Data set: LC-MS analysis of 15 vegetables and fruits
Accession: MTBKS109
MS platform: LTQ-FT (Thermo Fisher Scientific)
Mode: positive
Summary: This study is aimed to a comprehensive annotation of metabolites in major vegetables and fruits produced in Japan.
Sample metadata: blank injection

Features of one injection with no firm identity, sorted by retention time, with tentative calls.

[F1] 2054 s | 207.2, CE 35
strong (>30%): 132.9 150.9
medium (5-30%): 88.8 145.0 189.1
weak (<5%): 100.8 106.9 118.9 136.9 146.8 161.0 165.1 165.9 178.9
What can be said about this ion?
Tentative composition C10H23O4+. The call may need more than this one scan.

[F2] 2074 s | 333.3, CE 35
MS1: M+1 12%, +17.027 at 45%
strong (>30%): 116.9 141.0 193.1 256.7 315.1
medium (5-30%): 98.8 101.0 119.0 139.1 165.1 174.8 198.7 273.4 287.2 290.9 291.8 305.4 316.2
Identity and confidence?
Tentative composition C19H41O4+. The call may need more than this one scan.

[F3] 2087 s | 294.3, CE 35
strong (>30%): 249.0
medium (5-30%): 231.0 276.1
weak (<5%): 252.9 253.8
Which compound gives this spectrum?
Tentative composition C15H36NO4+. The call may need more than this one scan.
